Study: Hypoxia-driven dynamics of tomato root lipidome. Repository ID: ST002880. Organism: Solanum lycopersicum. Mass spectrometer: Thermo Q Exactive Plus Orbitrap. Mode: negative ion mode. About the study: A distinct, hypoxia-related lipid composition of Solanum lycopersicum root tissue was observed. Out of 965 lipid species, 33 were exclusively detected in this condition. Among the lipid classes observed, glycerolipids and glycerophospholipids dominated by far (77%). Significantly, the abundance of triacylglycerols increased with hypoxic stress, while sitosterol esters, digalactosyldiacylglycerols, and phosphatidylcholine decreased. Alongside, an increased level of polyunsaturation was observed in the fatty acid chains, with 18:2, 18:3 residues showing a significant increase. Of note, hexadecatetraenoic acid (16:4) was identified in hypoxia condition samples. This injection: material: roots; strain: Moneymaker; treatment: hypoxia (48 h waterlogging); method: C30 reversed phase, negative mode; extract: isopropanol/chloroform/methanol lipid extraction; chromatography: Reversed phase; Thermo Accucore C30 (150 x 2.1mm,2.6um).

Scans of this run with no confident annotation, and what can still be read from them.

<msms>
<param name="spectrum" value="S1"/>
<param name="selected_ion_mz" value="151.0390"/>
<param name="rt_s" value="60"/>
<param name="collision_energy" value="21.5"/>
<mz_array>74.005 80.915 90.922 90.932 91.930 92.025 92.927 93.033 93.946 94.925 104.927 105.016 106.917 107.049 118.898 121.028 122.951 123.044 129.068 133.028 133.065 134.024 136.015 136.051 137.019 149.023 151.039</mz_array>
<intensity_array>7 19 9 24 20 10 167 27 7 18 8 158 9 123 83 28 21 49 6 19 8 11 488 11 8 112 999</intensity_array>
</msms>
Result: Neutral losses: CO to 123.044, CO2 to 107.049.

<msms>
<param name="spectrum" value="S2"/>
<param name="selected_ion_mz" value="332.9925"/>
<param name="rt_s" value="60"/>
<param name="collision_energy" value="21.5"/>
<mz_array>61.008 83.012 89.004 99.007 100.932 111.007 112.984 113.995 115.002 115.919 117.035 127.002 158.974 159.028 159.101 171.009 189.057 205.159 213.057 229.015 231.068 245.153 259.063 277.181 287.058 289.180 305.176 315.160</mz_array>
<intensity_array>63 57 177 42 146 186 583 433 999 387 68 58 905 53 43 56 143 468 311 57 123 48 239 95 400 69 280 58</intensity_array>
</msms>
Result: Reads as inorganic or metal-containing ion. A better scan would help confirm this. The spectrum may be mixed.

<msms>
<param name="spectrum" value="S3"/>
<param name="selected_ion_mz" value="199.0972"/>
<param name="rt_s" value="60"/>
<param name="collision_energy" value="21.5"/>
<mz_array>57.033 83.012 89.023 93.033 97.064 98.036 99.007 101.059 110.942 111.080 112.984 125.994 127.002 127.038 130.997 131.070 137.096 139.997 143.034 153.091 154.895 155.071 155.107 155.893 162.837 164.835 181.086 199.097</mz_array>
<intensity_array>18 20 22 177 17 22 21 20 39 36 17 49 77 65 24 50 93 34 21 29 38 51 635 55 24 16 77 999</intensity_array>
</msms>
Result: The ion is C10H15O4-. A better scan would help confirm this.

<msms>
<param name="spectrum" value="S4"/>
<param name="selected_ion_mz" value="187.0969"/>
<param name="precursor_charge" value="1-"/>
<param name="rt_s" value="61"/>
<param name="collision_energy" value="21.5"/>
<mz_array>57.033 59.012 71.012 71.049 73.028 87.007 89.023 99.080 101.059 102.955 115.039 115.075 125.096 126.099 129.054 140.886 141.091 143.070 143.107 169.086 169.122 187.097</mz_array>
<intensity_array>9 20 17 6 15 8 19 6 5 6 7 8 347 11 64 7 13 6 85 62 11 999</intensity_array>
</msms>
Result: Likely formula C9H16O4 ([M-H]-, ion C9H15O4-).

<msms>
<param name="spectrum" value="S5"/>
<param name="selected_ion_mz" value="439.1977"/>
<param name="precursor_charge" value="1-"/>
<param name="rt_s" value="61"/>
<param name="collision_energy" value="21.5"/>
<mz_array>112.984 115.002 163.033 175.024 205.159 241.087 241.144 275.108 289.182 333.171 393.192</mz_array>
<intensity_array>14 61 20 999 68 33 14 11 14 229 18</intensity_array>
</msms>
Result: Candidate ion formulas, none certain: C23H27N4O5- (score 0.11, explains 87%).

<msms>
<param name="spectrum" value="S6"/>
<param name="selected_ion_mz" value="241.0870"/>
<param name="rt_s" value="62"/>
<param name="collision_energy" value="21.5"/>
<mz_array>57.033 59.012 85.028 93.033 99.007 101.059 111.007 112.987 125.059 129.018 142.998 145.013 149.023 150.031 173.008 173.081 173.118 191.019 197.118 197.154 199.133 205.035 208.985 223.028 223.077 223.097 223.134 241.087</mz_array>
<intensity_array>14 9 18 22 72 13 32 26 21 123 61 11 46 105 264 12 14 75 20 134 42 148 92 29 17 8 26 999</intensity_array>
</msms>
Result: The ion is C15H13O3-. May be an in-source fragment. The spectrum may be mixed.

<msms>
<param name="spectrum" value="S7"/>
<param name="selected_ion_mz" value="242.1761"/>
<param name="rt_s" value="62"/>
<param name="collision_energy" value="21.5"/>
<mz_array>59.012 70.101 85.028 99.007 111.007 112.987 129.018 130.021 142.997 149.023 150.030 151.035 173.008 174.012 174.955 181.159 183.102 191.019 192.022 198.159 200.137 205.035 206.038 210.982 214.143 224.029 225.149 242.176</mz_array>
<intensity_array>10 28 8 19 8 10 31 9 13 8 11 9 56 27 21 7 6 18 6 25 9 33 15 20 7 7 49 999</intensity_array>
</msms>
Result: Best ion formula, uncertain: C13H24NO3-. A better scan would help confirm this. The spectrum may be mixed.

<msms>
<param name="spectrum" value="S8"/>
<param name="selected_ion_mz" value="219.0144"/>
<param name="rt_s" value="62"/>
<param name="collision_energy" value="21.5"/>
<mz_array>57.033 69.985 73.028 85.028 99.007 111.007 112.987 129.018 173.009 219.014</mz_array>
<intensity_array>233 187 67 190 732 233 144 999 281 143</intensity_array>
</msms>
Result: Best ion formula, uncertain: C7H7O8-. Another ion of the same compound would help confirm this.

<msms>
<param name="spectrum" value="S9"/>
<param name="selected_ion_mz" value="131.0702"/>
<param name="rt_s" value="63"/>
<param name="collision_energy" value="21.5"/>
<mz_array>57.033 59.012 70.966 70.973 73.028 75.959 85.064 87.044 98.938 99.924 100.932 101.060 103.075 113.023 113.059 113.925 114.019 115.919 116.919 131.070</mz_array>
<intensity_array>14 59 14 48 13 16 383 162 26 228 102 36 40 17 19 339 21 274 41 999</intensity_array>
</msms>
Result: Neutral losses: CH2O2 to 85.064. The spectrum may be mixed.

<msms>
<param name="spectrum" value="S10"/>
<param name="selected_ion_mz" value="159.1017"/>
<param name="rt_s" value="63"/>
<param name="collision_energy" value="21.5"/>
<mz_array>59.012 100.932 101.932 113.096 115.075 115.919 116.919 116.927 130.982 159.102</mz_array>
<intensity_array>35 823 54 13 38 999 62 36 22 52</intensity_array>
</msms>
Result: Reads as inorganic or metal-containing ion. The spectrum may be mixed.

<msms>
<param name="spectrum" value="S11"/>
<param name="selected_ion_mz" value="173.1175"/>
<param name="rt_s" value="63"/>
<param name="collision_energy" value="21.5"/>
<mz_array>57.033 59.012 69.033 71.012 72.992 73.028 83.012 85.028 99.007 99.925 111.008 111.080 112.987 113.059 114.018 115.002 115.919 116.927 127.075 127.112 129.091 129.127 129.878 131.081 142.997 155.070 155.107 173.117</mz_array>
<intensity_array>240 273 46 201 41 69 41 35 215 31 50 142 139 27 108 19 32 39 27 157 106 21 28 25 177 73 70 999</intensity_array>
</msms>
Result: Neutral losses: CH2O2 to 127.112. The spectrum may be mixed.

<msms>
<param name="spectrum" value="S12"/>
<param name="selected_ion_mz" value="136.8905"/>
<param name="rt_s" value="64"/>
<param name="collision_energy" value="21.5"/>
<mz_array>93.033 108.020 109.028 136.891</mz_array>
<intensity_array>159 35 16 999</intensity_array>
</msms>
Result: Reads as inorganic or metal-containing ion. A better scan would help confirm this. The spectrum may be mixed.

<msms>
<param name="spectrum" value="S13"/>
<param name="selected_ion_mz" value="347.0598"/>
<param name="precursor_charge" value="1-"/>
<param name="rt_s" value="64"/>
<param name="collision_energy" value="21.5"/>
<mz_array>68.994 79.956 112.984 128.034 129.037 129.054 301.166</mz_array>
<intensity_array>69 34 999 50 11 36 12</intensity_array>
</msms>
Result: Best ion formula, uncertain: C11H14F3O9-. Another ion of the same compound would help confirm this.

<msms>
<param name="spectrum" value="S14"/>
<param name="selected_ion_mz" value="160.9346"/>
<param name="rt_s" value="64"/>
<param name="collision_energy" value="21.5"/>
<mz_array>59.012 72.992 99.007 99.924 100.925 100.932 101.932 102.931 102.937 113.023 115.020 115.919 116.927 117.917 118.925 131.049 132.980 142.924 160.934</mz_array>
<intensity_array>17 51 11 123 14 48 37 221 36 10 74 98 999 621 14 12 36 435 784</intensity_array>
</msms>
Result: Reads as inorganic or metal-containing ion.

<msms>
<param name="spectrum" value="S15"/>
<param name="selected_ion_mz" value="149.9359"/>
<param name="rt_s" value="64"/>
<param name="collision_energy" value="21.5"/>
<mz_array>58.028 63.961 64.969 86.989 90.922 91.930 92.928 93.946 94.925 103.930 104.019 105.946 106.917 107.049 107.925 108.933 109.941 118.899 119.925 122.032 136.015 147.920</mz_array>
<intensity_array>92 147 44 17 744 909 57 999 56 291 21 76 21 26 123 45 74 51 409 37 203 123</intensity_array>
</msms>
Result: Reads as inorganic or metal-containing ion.
